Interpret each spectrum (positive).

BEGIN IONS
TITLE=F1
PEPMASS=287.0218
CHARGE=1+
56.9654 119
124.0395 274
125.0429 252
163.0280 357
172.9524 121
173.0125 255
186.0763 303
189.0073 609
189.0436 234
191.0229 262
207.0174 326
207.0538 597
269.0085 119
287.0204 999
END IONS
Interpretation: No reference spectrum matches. No confident formula. It comes off at 0.4 min.

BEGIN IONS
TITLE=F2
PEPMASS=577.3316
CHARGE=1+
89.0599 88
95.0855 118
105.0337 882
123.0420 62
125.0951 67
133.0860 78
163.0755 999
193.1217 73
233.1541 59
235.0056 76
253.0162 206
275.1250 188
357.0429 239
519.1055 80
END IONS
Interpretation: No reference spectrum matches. No confident formula. Fragments with one fitting formula: 133.0860 C6H13O3+, 95.0855 C7H11+, 89.0599 C4H9O2+. It comes off at 5.3 min.

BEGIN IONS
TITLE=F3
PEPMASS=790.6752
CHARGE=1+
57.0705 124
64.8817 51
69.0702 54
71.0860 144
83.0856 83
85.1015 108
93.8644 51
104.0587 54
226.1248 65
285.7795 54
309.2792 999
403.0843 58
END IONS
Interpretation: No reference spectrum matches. No confident formula. Fragments with one fitting formula: 85.1015 C6H13+, 83.0856 C6H11+, 71.0860 C5H11+, 69.0702 C5H9+, 57.0705 C4H9+. It comes off at 8.5 min.

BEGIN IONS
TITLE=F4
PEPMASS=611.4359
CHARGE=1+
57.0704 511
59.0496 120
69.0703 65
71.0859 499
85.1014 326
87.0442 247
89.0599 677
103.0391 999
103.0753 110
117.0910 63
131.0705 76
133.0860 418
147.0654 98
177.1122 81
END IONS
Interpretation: Tentatively CCCCCCCCCCCCCOCCOCCOCCOCCOCCOCCOCCOCCOCC(=O)O or a related isomer (C31H62O11, [M+H]+). (p = 0.53). It comes off at 5.9 min.
Possible structures for C31H62O11 [M+H]+ (probability): CCCCCCCCCCCCCOCCOCCOCCOCCOCCOCCOCCOCCOCC(=O)O, p=0.53; something else, p=0.47
Peaks: 177.1122: C8H17O4+; 147.0654: C6H11O4+; 133.0860: C6H13O3+; 131.0705: C6H11O3+; 117.0910: C6H13O2+; 103.0753: C5H11O2+; 103.0391: C4H7O3+; 89.0599: C4H9O2+; 87.0442: C4H7O2+; 85.1014: C6H13+; 71.0859: C5H11+; 69.0703: C5H9+; 59.0496: C3H7O+; 57.0704: C4H9+

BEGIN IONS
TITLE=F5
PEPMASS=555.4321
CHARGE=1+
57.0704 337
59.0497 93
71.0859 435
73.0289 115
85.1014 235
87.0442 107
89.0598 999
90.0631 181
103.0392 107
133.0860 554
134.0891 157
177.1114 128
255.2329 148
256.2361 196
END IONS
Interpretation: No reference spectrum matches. No confident formula. Fragments with one fitting formula: 133.0860 C6H13O3+, 103.0392 C4H7O3+, 89.0598 C4H9O2+, 87.0442 C4H7O2+, 85.1014 C6H13+, 73.0289 C3H5O2+, 71.0859 C5H11+, 59.0497 C3H7O+, 57.0704 C4H9+. It comes off at 6.1 min.

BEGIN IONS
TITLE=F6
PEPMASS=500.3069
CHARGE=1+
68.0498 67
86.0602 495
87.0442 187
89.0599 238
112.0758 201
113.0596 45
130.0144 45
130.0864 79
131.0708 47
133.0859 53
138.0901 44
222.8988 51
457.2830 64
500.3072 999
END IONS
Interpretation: Ion formula probably C22H46NO11+. This ion alone may not settle the call. (p = 0.53). It comes off at 2.5 min.
Peaks: 500.3072: C22H46NO11+ (precursor); 133.0859: C6H13O3+; 131.0708: C6H11O3+; 130.0864: C6H12NO2+; 130.0144: C4H4NO4+; 113.0596: C6H9O2+; 112.0758: C6H10NO+; 89.0599: C4H9O2+; 87.0442: C4H7O2+; 86.0602: C4H8NO+; 68.0498: C4H6N+

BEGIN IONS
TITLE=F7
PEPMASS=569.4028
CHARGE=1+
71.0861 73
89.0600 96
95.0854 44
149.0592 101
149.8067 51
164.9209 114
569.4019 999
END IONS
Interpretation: Ion formula probably C30H58NaO8+. This ion alone may not settle the call. (p = 0.79). It comes off at 6.8 min.
Peaks: 569.4019: C30H58NaO8+ (precursor); 149.0592: C9H9O2+; 95.0854: C7H11+; 71.0861: C5H11+

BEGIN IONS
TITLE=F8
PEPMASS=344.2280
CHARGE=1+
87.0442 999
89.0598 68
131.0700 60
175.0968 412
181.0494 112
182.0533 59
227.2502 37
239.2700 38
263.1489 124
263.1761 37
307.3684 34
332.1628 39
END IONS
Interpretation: Tentatively heptaethylene glycol, OCCOCCOCCOCCOCCOCCOCCO (C14H30O8, [M+NH4]+). (p = 0.65). It comes off at 1.6 min.
Possible structures for C14H30O8 [M+NH4]+ (probability): heptaethylene glycol, OCCOCCOCCOCCOCCOCCOCCO, p=0.65; something else, p=0.35
Peaks: 263.1489: C12H23O6+ (C2H11NO2 lost); 175.0968: C8H15O4+; 131.0700: C6H11O3+; 89.0598: C4H9O2+; 87.0442: C4H7O2+

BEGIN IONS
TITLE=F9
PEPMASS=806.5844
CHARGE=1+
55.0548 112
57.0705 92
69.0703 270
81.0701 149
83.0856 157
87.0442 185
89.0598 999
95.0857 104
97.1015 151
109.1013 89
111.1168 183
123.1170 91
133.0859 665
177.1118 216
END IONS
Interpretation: Tentatively CCCCCCCCCCCOCCOCCOCCOCCOCCOCCOCCOCCOCCOCCOCCOCCOCCOCCO or a related isomer (C39H80O15, [M+NH4]+). (p = 0.51). It comes off at 4.6 min.
Peaks: 177.1118: C8H17O4+; 133.0859: C6H13O3+; 123.1170: C9H15+; 111.1168: C8H15+; 109.1013: C8H13+; 97.1015: C7H13+; 95.0857: C7H11+; 89.0598: C4H9O2+; 87.0442: C4H7O2+; 83.0856: C6H11+; 81.0701: C6H9+; 69.0703: C5H9+; 57.0705: C4H9+; 55.0548: C4H7+

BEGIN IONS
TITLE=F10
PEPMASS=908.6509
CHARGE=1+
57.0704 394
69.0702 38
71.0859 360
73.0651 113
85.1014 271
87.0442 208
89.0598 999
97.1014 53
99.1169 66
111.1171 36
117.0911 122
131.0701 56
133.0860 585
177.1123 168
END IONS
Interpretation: Tentatively CCCCCCCCCCCCOCCOCCOCCOCCOCCOCCOCCOCCOCCOCCOCCOCCOCCOCCOCCOCCO or a related isomer (C44H90O17, [M+NH4]+). (p = 0.51). It comes off at 5.5 min.
Possible structures for C44H90O17 [M+NH4]+ (probability): CCCCCCCCCCCCOCCOCCOCCOCCOCCOCCOCCOCCOCCOCCOCCOCCOCCOCCOCCOCCO, p=0.25; something else, p=0.75
Peaks: 177.1123: C8H17O4+; 133.0860: C6H13O3+; 131.0701: C6H11O3+; 117.0911: C6H13O2+; 99.1169: C7H15+; 97.1014: C7H13+; 89.0598: C4H9O2+; 87.0442: C4H7O2+; 85.1014: C6H13+; 73.0651: C4H9O+; 71.0859: C5H11+; 57.0704: C4H9+

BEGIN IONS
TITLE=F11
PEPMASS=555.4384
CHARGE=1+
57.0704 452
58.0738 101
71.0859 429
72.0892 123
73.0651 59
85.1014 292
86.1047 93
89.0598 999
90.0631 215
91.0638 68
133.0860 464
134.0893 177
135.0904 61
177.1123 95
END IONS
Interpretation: Ion formula probably C29H61O9+. What was isolated is the M+2 isotope of that ion. (p = 0.67). It comes off at 5.8 min.

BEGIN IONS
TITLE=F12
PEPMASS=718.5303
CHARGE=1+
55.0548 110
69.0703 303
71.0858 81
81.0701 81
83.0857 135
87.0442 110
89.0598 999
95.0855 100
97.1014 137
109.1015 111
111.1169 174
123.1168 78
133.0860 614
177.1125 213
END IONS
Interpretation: Tentatively CCCCCCCCCCCOCCOCCOCCOCCOCCOCCOCCOCCOCCOCCOCCOCCO or a related isomer (C35H72O13, [M+NH4]+). (p = 0.52). It comes off at 4.5 min.
Possible structures for C35H72O13 [M+NH4]+ (probability): CCCCCCCCCCCOCCOCCOCCOCCOCCOCCOCCOCCOCCOCCOCCOCCO, p=0.24; something else, p=0.76
Peaks: 177.1125: C8H17O4+; 133.0860: C6H13O3+; 123.1168: C9H15+; 111.1169: C8H15+; 109.1015: C8H13+; 97.1014: C7H13+; 95.0855: C7H11+; 89.0598: C4H9O2+; 87.0442: C4H7O2+; 83.0857: C6H11+; 81.0701: C6H9+; 71.0858: C5H11+; 69.0703: C5H9+; 55.0548: C4H7+

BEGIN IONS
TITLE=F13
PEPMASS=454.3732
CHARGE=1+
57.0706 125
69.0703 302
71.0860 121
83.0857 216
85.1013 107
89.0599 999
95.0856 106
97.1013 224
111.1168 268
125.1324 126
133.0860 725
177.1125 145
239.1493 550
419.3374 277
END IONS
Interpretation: Likely formula C23H48O7 ([M+NH4]+, ion C23H52NO7+). (p = 0.83). It comes off at 4.6 min.
Peaks: 419.3374: C23H47O6+ (H2O + NH3 lost); 239.1493: C10H23O6+; 177.1125: C8H17O4+; 133.0860: C6H13O3+; 125.1324: C9H17+; 111.1168: C8H15+; 97.1013: C7H13+; 95.0856: C7H11+; 89.0599: C4H9O2+; 85.1013: C6H13+; 83.0857: C6H11+; 71.0860: C5H11+; 69.0703: C5H9+; 57.0706: C4H9+

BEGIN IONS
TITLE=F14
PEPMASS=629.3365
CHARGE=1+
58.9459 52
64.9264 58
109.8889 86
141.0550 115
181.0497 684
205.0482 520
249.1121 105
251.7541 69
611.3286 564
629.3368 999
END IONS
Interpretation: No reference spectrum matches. Formula candidates: C39H47F2N2OS+ (score 0.73, explains 74%); C33H49N4O6S+ (score 0.17, explains 74%). Top candidate: [M+H]+ of C39H46F2N2OS. If C39H47F2N2OS+: fragment formulas: 611.3286 C39H45F2N2S+, 249.1121 C12H19F2OS+, 205.0482 C12H10FS+, 181.0497 C7H11F2OS+, 141.0550 C5H11F2S+. It comes off at 2.7 min.

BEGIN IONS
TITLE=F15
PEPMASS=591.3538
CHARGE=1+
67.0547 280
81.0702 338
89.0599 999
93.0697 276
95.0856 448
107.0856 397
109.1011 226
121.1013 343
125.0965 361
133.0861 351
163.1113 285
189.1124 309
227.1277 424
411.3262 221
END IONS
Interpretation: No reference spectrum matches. Formula candidates: C33H51O9+ (score 0.55, explains 100%). If C33H51O9+: peaks explained: 411.3262 C28H43O2+, 227.1277 C12H19O4+, 189.1124 C9H17O4+, 163.1113 C11H15O+, 125.0965 C8H13O+, 121.1013 C9H13+, 109.1011 C8H13+, 107.0856 C8H11+, 95.0856 C7H11+, 93.0697 C7H9+, 81.0702 C6H9+, 67.0547 C5H7+. It comes off at 4.9 min.

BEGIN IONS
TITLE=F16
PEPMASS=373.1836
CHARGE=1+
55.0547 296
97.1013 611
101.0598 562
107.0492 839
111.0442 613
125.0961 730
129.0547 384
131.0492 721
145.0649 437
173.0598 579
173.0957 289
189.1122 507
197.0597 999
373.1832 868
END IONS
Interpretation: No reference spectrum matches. Formula candidates: C22H29O3S+ (score 0.39, explains 95%); C16H30NaO8+ (score 0.29, explains 100%). Fragments with one fitting formula: 129.0547 C6H9O3+, 125.0961 C8H13O+, 111.0442 C6H7O2+, 107.0492 C7H7O+, 101.0598 C5H9O2+, 97.1013 C7H13+, 55.0547 C4H7+. It comes off at 3.5 min.

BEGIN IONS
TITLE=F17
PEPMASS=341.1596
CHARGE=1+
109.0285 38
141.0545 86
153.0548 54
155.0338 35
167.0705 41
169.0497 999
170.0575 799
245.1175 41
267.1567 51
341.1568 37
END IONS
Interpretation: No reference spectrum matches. Formula candidates: C17H25O7+ (score 0.85, explains 89%). Top candidate: [M+H]+ of C17H24O7. If C17H25O7+: assigned ions: 245.1175 C15H17O3+, 169.0497 C8H9O4+, 167.0705 C9H11O3+, 153.0548 C8H9O3+, 141.0545 C7H9O3+. It comes off at 3.0 min.

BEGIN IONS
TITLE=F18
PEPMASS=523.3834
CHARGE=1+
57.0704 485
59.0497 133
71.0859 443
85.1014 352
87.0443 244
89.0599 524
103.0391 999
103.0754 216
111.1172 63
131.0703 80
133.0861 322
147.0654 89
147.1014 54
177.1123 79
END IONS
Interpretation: Ion formula probably C27H55O9+. (p = 0.81). It comes off at 5.8 min.
Peaks: 177.1123: C8H17O4+; 147.1014: C7H15O3+; 147.0654: C6H11O4+; 133.0861: C6H13O3+; 131.0703: C6H11O3+; 111.1172: C8H15+; 103.0754: C5H11O2+; 103.0391: C4H7O3+; 89.0599: C4H9O2+; 87.0443: C4H7O2+; 85.1014: C6H13+; 71.0859: C5H11+; 59.0497: C3H7O+; 57.0704: C4H9+

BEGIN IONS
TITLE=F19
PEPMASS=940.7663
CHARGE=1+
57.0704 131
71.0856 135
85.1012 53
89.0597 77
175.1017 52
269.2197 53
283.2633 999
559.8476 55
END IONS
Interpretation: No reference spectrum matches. No confident formula. Fragments with one fitting formula: 89.0597 C4H9O2+, 85.1012 C6H13+, 71.0856 C5H11+, 57.0704 C4H9+. It comes off at 8.3 min.

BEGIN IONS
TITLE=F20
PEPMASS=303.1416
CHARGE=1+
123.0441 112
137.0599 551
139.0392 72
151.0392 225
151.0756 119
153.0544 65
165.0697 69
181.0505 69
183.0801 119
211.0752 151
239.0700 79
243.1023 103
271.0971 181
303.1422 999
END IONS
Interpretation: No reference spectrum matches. No confident formula. Fragments with one fitting formula: 151.0756 C9H11O2+, 137.0599 C8H9O2+, 123.0441 C7H7O2+. It comes off at 1.9 min.

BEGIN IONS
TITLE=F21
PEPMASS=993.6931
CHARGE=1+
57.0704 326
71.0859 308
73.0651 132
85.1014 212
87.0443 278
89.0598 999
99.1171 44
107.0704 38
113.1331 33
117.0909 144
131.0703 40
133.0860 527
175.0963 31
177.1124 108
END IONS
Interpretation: Ion formula probably C49H101O19+. (p = 0.61). It comes off at 5.8 min.
Possible structures for C49H100O19 [M+H]+ (probability): CCCCCCCCCCCCCOCCOCCOCCOCCOCCOCCOCCOCCOCCOCCOCCOCCOCCOCCOCCOCCOCCOCCO, p=0.30; CC(C)CCCCCCCCCCOCCOCCOCCOCCOCCOCCOCCOCCOCCOCCOCCOCCOCCOCCOCCOCCOCCOCCO, p=0.11; something else, p=0.59
Peaks: 177.1124: C8H17O4+; 133.0860: C6H13O3+; 117.0909: C6H13O2+; 99.1171: C7H15+; 89.0598: C4H9O2+; 87.0443: C4H7O2+; 85.1014: C6H13+; 73.0651: C4H9O+; 71.0859: C5H11+; 57.0704: C4H9+

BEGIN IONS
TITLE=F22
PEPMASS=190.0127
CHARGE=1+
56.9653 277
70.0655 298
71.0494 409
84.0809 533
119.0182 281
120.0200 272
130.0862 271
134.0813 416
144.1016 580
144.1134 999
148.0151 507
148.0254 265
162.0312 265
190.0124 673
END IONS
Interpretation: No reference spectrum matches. No confident formula. It comes off at 0.3 min.

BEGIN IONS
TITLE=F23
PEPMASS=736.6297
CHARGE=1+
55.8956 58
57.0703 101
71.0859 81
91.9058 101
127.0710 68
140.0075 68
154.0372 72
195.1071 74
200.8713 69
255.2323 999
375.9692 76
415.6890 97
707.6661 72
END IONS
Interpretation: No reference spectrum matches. No confident formula. Fragments with one fitting formula: 71.0859 C5H11+, 57.0703 C4H9+. It comes off at 8.1 min.

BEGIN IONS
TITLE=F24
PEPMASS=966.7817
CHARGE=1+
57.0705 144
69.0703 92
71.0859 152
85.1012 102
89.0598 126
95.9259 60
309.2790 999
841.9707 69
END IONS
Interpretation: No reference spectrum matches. No confident formula. Fragments with one fitting formula: 89.0598 C4H9O2+, 85.1012 C6H13+, 71.0859 C5H11+, 69.0703 C5H9+, 57.0705 C4H9+. It comes off at 8.4 min.

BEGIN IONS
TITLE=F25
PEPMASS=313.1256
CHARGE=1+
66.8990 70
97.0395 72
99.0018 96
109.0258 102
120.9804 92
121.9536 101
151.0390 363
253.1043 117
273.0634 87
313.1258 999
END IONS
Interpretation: Ion formula probably C13H22NaO7+. (p = 0.51). It comes off at 1.6 min.
Peaks: 313.1258: C13H22NaO7+ (precursor); 253.1043: C11H18NaO5+ (C2H4O2 lost); 151.0390: C8H7O3+; 109.0258: C4H6NaO2+

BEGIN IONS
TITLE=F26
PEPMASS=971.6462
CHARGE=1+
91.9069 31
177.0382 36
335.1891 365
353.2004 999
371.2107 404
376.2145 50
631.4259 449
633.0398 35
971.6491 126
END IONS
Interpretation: Composition C47H96NaO18+; not identified further. This ion alone may not settle the call. Some main peaks are unassigned, so the spectrum may be mixed. It comes off at 5.7 min.

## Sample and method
Sample origin: Homo sapiens
Acquired on: Q Exactive
Extract: methanol-water (4:1)
Treatment: bacteriophage therapy with antibiotics
Method: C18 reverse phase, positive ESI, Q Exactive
Clinical group: Staphylococcus aureus device infection
Time: day 16
Material: saliva swab
Dataset: Bacteriophage
